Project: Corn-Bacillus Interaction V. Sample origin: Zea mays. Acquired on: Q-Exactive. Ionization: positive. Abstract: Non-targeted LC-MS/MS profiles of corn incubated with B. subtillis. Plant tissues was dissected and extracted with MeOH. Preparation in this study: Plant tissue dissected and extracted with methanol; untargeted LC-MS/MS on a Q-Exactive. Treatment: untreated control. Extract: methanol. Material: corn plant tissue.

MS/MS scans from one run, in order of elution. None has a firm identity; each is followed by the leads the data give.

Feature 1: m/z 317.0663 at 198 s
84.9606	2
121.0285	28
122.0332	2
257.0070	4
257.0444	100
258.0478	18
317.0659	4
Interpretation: Neutral losses: C2H4O2 to 257.0444. Tentative formulas, best first: C16H13O7+ (score 0.75, explains 61%). If right, neutral C16H12O7, [M+H]+. Under C16H13O7+: fragments: 257.0444 C14H9O5+, 121.0285 C7H5O2+.

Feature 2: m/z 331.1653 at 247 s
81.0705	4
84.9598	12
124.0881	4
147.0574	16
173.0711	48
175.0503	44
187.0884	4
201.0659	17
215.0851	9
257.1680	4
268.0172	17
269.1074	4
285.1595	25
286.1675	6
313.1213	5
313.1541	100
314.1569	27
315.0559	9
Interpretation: Neutral losses: H2O to 313.1541, CH2O2 to 285.1595. Assigned ions: 313.1541 C18H21N2O3+, 175.0503 C9H7N2O2+, 173.0711 C10H9N2O+. C18H23N2O4+; most likely C18H22N2O4 as [M+H]+. No structure assigned. Confidence 0.79.

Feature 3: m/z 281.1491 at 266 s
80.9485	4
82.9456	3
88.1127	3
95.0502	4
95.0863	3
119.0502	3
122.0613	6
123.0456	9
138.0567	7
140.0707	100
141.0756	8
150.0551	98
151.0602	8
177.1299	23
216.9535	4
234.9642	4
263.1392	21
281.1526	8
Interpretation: Neutral losses: H2O to 263.1392. Main product ions: 263.1392 C14H19N2O3+, 150.0551 C8H8NO2+, 140.0707 C7H10NO2+. C14H21N2O4+; most likely C14H20N2O4 as [M+H]+. No structure assigned. Confidence 0.81.

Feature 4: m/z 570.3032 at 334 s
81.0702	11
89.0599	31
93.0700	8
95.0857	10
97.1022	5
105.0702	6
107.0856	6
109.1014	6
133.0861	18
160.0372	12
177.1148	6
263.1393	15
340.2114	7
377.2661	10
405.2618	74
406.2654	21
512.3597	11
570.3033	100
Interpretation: Fragments with one fitting formula: 133.0861 C6H13O3+, 95.0857 C7H11+, 93.0700 C7H9+, 89.0599 C4H9O2+, 81.0702 C6H9+.

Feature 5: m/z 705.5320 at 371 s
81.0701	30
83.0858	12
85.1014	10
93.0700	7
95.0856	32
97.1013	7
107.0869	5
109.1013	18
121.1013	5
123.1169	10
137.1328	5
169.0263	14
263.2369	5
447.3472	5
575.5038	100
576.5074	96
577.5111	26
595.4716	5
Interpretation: Fragments with one fitting formula: 123.1169 C9H15+, 109.1013 C8H13+, 95.0856 C7H11+, 83.0858 C6H11+, 81.0701 C6H9+.

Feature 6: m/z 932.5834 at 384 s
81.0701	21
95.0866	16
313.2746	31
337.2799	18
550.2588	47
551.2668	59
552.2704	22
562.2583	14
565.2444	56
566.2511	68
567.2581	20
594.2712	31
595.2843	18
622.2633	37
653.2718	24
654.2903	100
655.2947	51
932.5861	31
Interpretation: Fragments with one fitting formula: 81.0701 C6H9+.

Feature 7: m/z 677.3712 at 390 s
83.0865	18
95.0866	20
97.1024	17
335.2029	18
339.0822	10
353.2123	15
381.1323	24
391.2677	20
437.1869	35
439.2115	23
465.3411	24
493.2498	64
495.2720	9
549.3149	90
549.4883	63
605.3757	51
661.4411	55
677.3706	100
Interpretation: No annotation.

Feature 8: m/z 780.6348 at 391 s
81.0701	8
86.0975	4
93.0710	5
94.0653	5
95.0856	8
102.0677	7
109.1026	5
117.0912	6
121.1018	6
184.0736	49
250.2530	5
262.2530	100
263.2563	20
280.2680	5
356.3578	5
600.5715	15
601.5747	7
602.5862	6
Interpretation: Neutral losses: C6H12O6 to 600.5715. Fragments with one fitting formula: 121.1018 C9H13+, 117.0912 C6H13O2+, 95.0856 C7H11+, 94.0653 C6H8N+, 81.0701 C6H9+.
